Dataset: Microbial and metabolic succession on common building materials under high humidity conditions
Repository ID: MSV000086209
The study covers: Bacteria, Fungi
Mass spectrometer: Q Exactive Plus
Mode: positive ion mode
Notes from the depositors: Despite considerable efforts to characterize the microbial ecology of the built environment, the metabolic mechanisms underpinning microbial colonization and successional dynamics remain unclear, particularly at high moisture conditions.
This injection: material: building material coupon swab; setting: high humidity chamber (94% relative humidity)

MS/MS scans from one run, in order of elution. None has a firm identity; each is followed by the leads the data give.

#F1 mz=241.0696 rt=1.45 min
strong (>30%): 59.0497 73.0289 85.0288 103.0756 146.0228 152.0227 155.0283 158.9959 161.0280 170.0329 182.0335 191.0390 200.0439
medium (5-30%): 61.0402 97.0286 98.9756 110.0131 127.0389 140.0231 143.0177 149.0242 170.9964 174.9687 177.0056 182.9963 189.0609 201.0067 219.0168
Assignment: Ion formula probably C11H13O6+. A better scan would help confirm this. Some main peaks are unassigned, so the spectrum may be mixed.

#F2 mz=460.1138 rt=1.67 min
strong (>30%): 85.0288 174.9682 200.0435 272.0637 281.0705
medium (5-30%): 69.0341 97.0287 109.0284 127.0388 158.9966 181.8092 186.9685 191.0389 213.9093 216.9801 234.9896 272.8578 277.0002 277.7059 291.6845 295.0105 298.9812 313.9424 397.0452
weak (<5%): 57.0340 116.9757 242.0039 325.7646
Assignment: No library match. No confident formula. Small ions: 109.0284 C6H5O2+, 97.0287 C5H5O2+, 85.0288 C4H5O2+, 69.0341 C4H5O+.

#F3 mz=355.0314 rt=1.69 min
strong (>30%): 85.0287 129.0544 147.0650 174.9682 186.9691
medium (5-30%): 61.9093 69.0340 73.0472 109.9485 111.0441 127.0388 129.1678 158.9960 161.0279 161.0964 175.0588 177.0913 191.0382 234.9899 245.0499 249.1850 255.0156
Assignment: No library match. No confident formula. Mass differences fit C6H12O6 to 174.9682. Small ions: 111.0441 C6H7O2+, 85.0287 C4H5O2+, 69.0340 C4H5O+.
